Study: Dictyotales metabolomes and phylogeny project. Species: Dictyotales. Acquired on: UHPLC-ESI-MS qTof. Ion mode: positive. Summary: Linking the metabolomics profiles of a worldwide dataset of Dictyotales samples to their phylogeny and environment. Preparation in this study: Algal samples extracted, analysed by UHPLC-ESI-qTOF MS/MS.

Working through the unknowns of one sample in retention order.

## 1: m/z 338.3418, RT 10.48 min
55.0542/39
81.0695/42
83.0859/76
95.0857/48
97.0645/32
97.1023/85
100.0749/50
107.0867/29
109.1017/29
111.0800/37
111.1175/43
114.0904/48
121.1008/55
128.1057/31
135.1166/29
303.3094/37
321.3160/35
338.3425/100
Ion formula C22H44NO+; adduct and structure open. Confidence 1.00.
Peak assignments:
338.3425 = C22H44NO+ precursor
321.3160 = C22H41O+ (loss of NH3)
135.1166 = C10H15+
121.1008 = C9H13+
114.0904 = C6H12NO+
111.1175 = C8H15+
111.0800 = C7H11O+
109.1017 = C8H13+
100.0749 = C5H10NO+
97.0645 = C6H9O+
95.0857 = C7H11+
83.0859 = C6H11+
81.0695 = C6H9+
55.0542 = C4H7+

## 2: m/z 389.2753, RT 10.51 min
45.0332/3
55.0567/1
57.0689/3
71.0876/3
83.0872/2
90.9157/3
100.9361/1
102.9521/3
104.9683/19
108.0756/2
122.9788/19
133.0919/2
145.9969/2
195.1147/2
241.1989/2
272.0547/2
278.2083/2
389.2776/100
Small ions: 57.0689 C4H9+, 45.0332 C2H5O+.

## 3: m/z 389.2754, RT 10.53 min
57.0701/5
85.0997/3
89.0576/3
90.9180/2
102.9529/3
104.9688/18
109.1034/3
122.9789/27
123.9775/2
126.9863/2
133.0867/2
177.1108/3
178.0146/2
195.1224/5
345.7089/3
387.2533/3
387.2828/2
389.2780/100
Small ions: 133.0867 C6H13O3+, 57.0701 C4H9+.

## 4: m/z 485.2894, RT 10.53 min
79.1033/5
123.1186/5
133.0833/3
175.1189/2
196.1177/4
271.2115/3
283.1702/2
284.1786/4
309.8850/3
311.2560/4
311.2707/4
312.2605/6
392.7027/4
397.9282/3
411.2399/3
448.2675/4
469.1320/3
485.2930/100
Unknown.

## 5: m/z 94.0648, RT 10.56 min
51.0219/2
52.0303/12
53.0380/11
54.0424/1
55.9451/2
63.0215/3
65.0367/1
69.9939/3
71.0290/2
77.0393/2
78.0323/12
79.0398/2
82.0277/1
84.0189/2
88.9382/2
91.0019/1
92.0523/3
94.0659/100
Ion formula C6H8N+; adduct and structure open. A better scan would help confirm this.

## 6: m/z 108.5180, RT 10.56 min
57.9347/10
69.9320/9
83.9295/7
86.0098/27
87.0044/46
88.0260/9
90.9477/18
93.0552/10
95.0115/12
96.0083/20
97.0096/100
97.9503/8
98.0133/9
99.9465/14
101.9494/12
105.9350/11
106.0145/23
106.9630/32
Unknown.

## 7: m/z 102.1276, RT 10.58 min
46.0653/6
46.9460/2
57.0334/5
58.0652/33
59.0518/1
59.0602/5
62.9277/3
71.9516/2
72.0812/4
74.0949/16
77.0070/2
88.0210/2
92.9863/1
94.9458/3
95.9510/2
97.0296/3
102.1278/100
[M+H]+ of C6H15N; best candidate, uncertain: Triethylamine, CCN(CC)CC. A better scan would help confirm this. Confidence 0.61.
Candidates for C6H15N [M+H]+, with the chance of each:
Triethylamine, CCN(CC)CC (0.61)
none of these (0.39)
Peak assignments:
102.1278 = C6H16N+ precursor
72.0812 = C4H10N+ (loss of C2H6)
58.0652 = C3H8N+ (loss of C3H8)
46.0653 = C2H8N+ (loss of C4H8)

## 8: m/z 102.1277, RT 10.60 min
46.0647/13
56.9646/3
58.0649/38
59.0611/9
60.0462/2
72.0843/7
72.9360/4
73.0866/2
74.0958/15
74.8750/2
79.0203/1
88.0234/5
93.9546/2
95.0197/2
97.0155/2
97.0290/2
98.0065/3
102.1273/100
[M+H]+ of C6H15N; best candidate, uncertain: Triethylamine, CCN(CC)CC. A better scan would help confirm this. Confidence 0.61.
Candidates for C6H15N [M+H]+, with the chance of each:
Triethylamine, CCN(CC)CC (0.61)
none of these (0.39)
Peak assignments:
102.1273 = C6H16N+ precursor
74.0958 = C4H12N+ (loss of C2H4)
58.0649 = C3H8N+ (loss of C3H8)
46.0647 = C2H8N+ (loss of C4H8)

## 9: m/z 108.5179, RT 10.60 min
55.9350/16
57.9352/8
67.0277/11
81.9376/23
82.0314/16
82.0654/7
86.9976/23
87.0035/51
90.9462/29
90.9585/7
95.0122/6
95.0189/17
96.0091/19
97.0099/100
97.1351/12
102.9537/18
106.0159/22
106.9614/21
No annotation.

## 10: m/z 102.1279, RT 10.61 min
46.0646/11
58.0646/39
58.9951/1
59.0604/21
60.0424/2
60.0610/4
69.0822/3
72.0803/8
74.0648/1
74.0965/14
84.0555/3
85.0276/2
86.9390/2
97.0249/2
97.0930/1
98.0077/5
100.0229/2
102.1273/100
[M+H]+ of C6H15N; best candidate, uncertain: Triethylamine, CCN(CC)CC. Likely class: Organonitrogen compounds. A better scan would help confirm this. Confidence 0.54.
Candidates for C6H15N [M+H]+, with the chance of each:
Triethylamine, CCN(CC)CC (0.54)
hexylamine, CCCCCCN (0.09)
none of these (0.37)
Peak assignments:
102.1273 = C6H16N+ precursor
74.0965 = C4H12N+ (loss of C2H4)
72.0803 = C4H10N+ (loss of C2H6)
58.0646 = C3H8N+ (loss of C3H8)
46.0646 = C2H8N+ (loss of C4H8)

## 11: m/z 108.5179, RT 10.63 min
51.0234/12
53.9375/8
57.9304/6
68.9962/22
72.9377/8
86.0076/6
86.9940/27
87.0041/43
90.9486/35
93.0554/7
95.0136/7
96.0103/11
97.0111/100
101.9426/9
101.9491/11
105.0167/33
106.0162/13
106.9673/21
No annotation.

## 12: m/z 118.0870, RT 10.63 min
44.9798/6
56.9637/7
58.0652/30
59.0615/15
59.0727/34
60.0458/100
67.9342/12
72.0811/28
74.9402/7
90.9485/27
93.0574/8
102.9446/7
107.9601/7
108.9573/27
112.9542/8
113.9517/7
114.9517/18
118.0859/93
Mass differences fit CH2O2 to 72.0811, C2H4O2 to 58.0652. Small ions: 72.0811 C4H10N+, 58.0652 C3H8N+.

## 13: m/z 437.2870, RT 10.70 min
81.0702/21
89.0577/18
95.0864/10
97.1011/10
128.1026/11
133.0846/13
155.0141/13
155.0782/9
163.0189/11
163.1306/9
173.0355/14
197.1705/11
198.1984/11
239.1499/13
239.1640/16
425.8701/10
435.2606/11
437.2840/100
Small ions: 97.1011 C7H13+, 95.0864 C7H11+, 81.0702 C6H9+.

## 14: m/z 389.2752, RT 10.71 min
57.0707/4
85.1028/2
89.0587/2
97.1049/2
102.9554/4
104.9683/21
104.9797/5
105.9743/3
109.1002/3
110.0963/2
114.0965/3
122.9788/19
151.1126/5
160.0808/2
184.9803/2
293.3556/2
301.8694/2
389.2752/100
Small ions: 151.1126 C10H15O+, 110.0963 C7H12N+, 57.0707 C4H9+.

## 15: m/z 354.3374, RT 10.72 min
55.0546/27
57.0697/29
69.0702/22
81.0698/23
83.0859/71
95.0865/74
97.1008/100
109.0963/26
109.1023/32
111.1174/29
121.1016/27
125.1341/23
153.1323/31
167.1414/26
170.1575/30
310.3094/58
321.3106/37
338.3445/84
Ion formula probably C22H44NO2+. Confidence 0.86.
Peak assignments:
310.3094 = C20H40NO+ (loss of C2H4O)
121.1016 = C9H13+
111.1174 = C8H15+
97.1008 = C7H13+
95.0865 = C7H11+
83.0859 = C6H11+
81.0698 = C6H9+
69.0702 = C5H9+
57.0697 = C4H9+
55.0546 = C4H7+

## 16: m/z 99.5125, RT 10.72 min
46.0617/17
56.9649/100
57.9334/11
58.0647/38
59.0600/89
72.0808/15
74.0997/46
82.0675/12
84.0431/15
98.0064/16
Not annotated.

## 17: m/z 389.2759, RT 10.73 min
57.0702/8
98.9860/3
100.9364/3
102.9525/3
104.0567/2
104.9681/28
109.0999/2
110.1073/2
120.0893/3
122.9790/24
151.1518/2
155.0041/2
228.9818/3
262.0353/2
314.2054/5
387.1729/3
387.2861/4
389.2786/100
Small ions: 57.0702 C4H9+.

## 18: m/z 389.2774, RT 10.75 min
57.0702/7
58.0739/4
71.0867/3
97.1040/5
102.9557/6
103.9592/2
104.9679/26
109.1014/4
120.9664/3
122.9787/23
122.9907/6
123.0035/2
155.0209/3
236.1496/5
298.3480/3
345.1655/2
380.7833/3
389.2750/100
Small ions: 109.1014 C8H13+, 57.0702 C4H9+.

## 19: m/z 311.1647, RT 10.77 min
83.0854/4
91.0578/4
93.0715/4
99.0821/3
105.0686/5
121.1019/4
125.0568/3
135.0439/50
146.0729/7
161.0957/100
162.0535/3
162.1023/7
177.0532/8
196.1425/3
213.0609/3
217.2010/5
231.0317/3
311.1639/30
[M+H]+ of C20H22O3; best candidate, uncertain: Avobenzone, COc1ccc(C(=O)CC(=O)c2ccc(C(C)(C)C)cc2)cc1. A better scan would help confirm this. Confidence 0.54.
Candidates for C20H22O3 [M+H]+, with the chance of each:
Avobenzone, COc1ccc(C(=O)CC(=O)c2ccc(C(C)(C)C)cc2)cc1 (0.54)
1-(4-tert-butylphenyl)-3-(3-methoxyphenyl)propane-1,3-dione, COc1cccc(C(=O)CC(=O)c2ccc(C(C)(C)C)cc2)c1 (0.12)
1-(3-tert-butylphenyl)-3-(4-methoxyphenyl)propane-1,3-dione, COc1ccc(C(=O)CC(=O)c2cccc(C(C)(C)C)c2)cc1 (0.04)
none of these (0.30)
Peak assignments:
311.1639 = C20H23O3+ precursor
161.0957 = C11H13O+ (loss of C9H10O2)
135.0439 = C8H7O2+ (loss of C12H16O)

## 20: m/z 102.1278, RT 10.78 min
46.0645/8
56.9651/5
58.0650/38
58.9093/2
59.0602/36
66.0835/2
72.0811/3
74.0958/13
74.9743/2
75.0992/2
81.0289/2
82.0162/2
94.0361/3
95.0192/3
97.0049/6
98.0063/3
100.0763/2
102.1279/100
[M+H]+ of C6H15N; best candidate, uncertain: Triethylamine, CCN(CC)CC. A better scan would help confirm this. Confidence 0.63.
Candidates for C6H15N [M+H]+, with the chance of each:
Triethylamine, CCN(CC)CC (0.63)
none of these (0.37)
Peak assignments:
102.1279 = C6H16N+ precursor
74.0958 = C4H12N+ (loss of C2H4)
72.0811 = C4H10N+ (loss of C2H6)
58.0650 = C3H8N+ (loss of C3H8)
46.0645 = C2H8N+ (loss of C4H8)

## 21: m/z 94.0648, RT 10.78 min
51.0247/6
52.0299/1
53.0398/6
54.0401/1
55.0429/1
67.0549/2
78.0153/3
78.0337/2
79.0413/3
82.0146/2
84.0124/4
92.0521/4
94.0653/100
Ion formula C6H8N+; adduct and structure open. A better scan would help confirm this.

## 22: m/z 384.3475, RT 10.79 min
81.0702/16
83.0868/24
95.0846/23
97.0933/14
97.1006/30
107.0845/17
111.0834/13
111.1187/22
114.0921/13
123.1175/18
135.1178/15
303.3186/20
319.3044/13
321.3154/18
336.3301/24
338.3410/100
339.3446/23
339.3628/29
Ion formula C23H46NO3+; adduct and structure open.

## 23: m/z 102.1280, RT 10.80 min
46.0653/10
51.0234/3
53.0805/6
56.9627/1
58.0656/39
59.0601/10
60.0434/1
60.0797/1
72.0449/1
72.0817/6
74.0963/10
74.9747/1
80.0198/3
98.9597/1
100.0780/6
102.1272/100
[M+H]+ of C6H15N, probably Triethylamine, CCN(CC)CC. Likely class: Organonitrogen compounds. Confidence 0.81.
Candidates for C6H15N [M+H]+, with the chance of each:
Triethylamine, CCN(CC)CC (0.81)
none of these (0.19)
Peak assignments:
102.1272 = C6H16N+ precursor
74.0963 = C4H12N+ (loss of C2H4)
72.0817 = C4H10N+ (loss of C2H6)
58.0656 = C3H8N+ (loss of C3H8)
46.0653 = C2H8N+ (loss of C4H8)

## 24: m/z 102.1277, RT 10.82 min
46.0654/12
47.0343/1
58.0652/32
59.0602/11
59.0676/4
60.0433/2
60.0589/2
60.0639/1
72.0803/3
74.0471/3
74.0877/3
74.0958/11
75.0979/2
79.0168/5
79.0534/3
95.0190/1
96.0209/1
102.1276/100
[M+H]+ of C6H15N; best candidate, uncertain: Triethylamine, CCN(CC)CC. Likely class: Organonitrogen compounds. A better scan would help confirm this. Confidence 0.63.
Candidates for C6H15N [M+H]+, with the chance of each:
Triethylamine, CCN(CC)CC (0.63)
none of these (0.37)
Peak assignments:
102.1276 = C6H16N+ precursor
74.0958 = C4H12N+ (loss of C2H4)
72.0803 = C4H10N+ (loss of C2H6)
58.0652 = C3H8N+ (loss of C3H8)
46.0654 = C2H8N+ (loss of C4H8)

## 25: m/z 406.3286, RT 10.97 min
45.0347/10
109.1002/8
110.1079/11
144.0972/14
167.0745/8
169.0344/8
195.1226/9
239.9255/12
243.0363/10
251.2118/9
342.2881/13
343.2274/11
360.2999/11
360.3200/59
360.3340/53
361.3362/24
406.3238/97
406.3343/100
Ion formula probably C25H44NO3+. A better scan would help confirm this.
